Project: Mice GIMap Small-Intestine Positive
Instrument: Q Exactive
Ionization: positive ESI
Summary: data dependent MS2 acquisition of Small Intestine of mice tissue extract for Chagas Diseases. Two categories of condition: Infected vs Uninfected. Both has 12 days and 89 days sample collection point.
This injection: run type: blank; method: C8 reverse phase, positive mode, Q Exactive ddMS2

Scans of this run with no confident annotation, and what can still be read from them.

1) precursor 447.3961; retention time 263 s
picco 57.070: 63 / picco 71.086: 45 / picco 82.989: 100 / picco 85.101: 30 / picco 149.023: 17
C26H56O3P+; most likely C26H55O3P as [M+H]+. No structure assigned. Confidence 0.88.
Peaks: 57.070: C4H9+; 71.086: C5H11+; 82.989: H4O3P+; 85.101: C6H13+
Possible structures for C26H55O3P [M+H]+ (probability): ditridecyl hydrogen phosphite, CCCCCCCCCCCCCOP(O)OCCCCCCCCCCCCC (0.30); bis(11-methyldodecyl) hydrogen phosphite, CC(C)CCCCCCCCCCOP(O)OCCCCCCCCCCC(C)C (0.07); octyl bis(3,5,5-trimethylhexyl) phosphite, CCCCCCCCOP(OCCC(C)CC(C)(C)C)OCCC(C)CC(C)(C)C (0.04); decyl dioctyl phosphite, CCCCCCCCCCOP(OCCCCCCCC)OCCCCCCCC (0.04); CC(C)CCCCCCCOP(OCCCCCC(C)C)OCCCCCC(C)C (in silico) (0.03); something else (0.52)

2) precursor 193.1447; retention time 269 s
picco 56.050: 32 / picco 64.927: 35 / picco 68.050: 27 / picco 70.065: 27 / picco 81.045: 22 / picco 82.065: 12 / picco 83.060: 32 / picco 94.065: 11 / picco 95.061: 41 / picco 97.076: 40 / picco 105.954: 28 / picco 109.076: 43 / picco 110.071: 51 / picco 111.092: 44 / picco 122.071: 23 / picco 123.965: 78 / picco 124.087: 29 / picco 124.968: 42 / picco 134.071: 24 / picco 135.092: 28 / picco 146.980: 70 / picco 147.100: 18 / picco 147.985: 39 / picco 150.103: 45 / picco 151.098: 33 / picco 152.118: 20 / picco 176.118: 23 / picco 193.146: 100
The ion at 97.076 would be the monomer if this is a proton-bound dimer. Neutral losses: NH3 to 176.118, C3H6 to 151.098, C3H9N to 134.071. Low-mass fragments fit 152.118 C8H14N3+, 151.098 C7H11N4+, 150.103 C8H12N3+, 135.092 C8H11N2+, 134.071 C7H8N3+, 124.087 C6H10N3+, 122.071 C6H8N3+, 111.092 C6H11N2+, 110.071 C5H8N3+, 109.076 C6H9N2+, 97.076 C5H9N2+, 95.061 C5H7N2+, 94.065 C6H8N+, 83.060 C4H7N2+, 82.065 C5H8N+, 81.045 C4H5N2+, 70.065 C4H8N+, 68.050 C4H6N+, 56.050 C3H6N+. Possible markers: 110.071 (histidine immonium), 70.065 (proline immonium).

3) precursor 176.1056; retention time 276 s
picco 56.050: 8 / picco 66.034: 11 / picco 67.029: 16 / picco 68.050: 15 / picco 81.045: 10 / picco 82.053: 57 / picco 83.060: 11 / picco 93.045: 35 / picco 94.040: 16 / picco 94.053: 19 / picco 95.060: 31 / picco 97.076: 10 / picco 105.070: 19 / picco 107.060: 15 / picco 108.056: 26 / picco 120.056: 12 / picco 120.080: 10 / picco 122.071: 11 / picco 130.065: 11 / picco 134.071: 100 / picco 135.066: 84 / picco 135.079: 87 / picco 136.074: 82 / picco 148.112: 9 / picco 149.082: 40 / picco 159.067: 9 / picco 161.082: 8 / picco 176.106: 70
Low-mass fragments fit 161.082 C8H9N4+, 149.082 C7H9N4+, 148.112 C10H14N+, 135.066 C6H7N4+, 134.071 C7H8N3+, 130.065 C9H8N+, 122.071 C6H8N3+, 120.080 C8H10N+, 120.056 C6H6N3+, 108.056 C5H6N3+, 107.060 C6H7N2+, 105.070 C8H9+, 68.050 C4H6N+, 66.034 C4H4N+, 56.050 C3H6N+.

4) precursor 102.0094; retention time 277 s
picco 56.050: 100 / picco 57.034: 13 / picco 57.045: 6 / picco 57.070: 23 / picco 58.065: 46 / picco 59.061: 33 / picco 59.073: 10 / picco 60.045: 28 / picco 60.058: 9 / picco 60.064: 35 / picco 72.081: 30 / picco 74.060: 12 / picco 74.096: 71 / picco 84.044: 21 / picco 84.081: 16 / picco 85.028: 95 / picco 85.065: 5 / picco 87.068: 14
Not annotated.

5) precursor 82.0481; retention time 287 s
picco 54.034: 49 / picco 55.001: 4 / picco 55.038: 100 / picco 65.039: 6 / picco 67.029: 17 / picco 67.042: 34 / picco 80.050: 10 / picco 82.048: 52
Neutral losses: HCN to 55.038.

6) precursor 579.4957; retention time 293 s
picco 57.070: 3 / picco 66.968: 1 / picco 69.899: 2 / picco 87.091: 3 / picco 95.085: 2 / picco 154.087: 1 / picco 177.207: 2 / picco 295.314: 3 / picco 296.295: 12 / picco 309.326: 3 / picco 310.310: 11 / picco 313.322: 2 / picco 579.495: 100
Low-mass fragments fit 95.085 C7H11+, 87.091 C4H11N2+, 57.070 C4H9+.

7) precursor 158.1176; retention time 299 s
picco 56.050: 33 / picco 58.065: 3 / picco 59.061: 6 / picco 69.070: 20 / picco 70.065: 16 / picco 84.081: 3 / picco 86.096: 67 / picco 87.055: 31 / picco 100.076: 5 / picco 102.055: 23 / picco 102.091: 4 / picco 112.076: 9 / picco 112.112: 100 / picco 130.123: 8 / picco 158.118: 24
C8H16NO2+; most likely C8H15NO2 as [M+H]+. No structure assigned. Confidence 0.88.
Peaks: 56.050: C3H6N+ loss of C5H10O2; 69.070: C5H9+ loss of C3H7NO2; 70.065: C4H8N+ loss of C4H8O2; 86.096: C5H12N+ loss of C3H4O2; 100.076: C5H10NO+ loss of C3H6O; 102.055: C4H8NO2+ loss of C4H8; 112.076: C6H10NO+ loss of C2H6O; 112.112: C7H14N+ loss of CH2O2; 130.123: C7H16NO+ loss of CO; 158.118: C8H16NO2+ (precursor)
Possible structures for C8H15NO2 [M+H]+ (probability): 2-(ethenylamino)-4-methylpentanoic acid, C=CNC(CC(C)C)C(=O)O (0.13); 2-methyl-4-(2-methylpropyl)-1,3-oxazolidin-5-one, CC(C)CC1NC(C)OC1=O (0.04); something else (0.83)

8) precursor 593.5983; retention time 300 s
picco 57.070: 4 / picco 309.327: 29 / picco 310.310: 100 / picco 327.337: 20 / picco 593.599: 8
[M+H]+ of C38H76N2O2; probably CCCCCCCCCCCCCCCCCC(=O)NCCNC(=O)CCCCCCCCCCCCCCCCC or a near isomer. Likely class: Fatty Acyls. Confidence 0.75.
Peaks: 309.327: C20H41N2+; 310.310: C20H40NO+; 327.337: C20H43N2O+; 593.599: C38H77N2O2+ (precursor)
Possible structures for C38H76N2O2 [M+H]+ (probability): CCCCCCCCCCCCCCCCCC(=O)NCCNC(=O)CCCCCCCCCCCCCCCCC (0.75); something else (0.25)

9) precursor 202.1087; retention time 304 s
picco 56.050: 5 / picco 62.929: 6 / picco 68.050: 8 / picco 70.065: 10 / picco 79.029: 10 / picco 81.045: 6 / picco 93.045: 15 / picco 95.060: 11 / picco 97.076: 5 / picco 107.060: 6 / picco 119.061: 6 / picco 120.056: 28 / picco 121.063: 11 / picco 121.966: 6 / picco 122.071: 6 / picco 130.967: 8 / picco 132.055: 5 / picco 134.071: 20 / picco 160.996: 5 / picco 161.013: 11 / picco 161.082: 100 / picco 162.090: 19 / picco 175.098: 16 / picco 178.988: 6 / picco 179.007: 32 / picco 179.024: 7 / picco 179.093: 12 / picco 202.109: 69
Best ion formula, uncertain: C10H12N5+. Confidence 0.76.
Peaks: 56.050: C3H6N+ loss of C7H6N4; 68.050: C4H6N+ loss of C6H6N4; 70.065: C4H8N+ loss of C6H4N4; 79.029: C4H3N2+ loss of C6H9N3; 81.045: C4H5N2+ loss of C6H7N3; 93.045: C5H5N2+ loss of C5H7N3; 95.060: C5H7N2+ loss of C5H5N3; 97.076: C5H9N2+ loss of C5H3N3; 107.060: C6H7N2+ loss of C4H5N3; 119.061: C7H7N2+ loss of C3H5N3; 120.056: C6H6N3+ loss of C4H6N2; 121.063: C6H7N3+•; 122.071: C6H8N3+ loss of C4H4N2; 132.055: C7H6N3+ loss of C3H6N2; 134.071: C7H8N3+ loss of C3H4N2; 161.082: C8H9N4+ loss of C2H3N; 162.090: C8H10N4+•; 175.098: C9H11N4+ loss of HCN; 202.109: C10H12N5+ (precursor)

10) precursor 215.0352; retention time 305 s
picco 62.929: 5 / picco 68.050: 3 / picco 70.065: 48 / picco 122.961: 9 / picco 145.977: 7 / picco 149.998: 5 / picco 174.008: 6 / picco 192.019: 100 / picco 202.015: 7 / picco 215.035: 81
Reads as iron adduct ion (FeC6H13N3O2+). Confidence 0.89.

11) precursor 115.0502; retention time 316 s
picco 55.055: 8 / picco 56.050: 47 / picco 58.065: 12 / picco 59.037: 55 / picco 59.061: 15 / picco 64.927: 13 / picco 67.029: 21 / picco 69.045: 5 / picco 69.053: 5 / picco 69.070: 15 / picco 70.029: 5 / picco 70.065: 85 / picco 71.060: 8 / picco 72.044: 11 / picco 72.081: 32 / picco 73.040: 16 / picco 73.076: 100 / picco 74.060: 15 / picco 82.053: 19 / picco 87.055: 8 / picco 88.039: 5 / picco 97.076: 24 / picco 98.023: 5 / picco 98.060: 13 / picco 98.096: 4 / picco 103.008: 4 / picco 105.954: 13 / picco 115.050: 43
Best ion formula, uncertain: C4H7N2O2+.

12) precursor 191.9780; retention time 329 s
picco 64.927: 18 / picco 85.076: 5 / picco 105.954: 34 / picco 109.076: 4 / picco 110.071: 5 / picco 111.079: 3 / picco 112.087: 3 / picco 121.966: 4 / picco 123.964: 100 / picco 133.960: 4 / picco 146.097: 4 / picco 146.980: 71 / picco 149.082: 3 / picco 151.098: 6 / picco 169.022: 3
Tentative formulas, best first: C5H6NO3S2+ (44% of fragment height).

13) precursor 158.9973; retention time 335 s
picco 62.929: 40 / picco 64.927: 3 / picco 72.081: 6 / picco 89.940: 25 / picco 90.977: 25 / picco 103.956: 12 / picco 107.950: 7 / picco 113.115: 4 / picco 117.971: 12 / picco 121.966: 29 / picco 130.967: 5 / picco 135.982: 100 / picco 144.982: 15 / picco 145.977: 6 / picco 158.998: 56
Likely inorganic or metal-containing ion. Confidence 0.80.

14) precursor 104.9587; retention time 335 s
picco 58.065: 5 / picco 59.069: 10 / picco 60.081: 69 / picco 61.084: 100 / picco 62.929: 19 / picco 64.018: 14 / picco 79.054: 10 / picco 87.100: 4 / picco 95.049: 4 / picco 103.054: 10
Unassigned.

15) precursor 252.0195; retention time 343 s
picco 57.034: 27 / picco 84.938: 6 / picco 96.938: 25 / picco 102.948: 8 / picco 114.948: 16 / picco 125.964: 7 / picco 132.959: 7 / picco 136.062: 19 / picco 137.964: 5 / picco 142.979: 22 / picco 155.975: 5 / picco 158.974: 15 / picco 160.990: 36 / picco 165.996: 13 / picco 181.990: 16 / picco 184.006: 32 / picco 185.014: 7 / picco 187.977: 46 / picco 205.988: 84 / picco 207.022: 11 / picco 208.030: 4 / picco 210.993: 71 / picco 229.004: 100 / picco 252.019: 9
Low-mass fragments fit 57.034 C3H5O+.

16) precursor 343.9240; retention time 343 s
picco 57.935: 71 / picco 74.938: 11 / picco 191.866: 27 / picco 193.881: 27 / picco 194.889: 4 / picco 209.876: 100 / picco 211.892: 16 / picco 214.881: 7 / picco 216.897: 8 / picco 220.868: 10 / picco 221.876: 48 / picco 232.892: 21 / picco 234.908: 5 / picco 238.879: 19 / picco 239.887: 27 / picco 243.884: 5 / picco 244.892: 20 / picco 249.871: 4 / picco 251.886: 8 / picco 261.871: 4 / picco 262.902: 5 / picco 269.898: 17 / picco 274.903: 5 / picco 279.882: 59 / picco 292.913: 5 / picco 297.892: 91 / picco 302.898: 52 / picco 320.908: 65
Likely inorganic or metal-containing ion. Confidence 0.80.

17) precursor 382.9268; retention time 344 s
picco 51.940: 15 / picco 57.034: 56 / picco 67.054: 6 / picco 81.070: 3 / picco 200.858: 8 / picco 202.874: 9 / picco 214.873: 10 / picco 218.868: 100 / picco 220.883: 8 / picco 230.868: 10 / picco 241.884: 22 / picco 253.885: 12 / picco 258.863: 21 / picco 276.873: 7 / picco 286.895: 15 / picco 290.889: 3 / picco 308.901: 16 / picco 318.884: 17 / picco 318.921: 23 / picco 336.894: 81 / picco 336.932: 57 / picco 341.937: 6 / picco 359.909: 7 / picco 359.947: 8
Likely inorganic or metal-containing ion. Confidence 0.65.

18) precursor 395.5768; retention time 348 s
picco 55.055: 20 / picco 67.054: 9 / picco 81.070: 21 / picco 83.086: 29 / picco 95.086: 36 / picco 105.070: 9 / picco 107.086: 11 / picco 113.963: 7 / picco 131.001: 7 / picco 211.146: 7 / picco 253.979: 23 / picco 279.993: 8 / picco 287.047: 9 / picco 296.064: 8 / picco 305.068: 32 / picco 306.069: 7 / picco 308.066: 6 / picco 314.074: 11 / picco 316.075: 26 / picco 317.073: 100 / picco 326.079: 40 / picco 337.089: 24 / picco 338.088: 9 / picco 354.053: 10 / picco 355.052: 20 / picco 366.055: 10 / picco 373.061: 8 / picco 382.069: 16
Low-mass fragments fit 107.086 C8H11+, 105.070 C8H9+, 95.086 C7H11+, 83.086 C6H11+, 81.070 C6H9+, 67.054 C5H7+, 55.055 C4H7+.

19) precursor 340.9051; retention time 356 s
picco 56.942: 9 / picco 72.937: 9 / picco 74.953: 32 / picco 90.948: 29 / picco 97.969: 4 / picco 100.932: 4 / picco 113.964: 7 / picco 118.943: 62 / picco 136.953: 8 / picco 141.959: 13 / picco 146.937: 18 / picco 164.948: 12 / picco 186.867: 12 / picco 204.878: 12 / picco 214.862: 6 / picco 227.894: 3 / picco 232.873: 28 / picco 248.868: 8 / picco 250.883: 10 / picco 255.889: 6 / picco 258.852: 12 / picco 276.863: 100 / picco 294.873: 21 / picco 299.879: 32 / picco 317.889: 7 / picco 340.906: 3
Likely inorganic or metal-containing ion. Confidence 0.80.
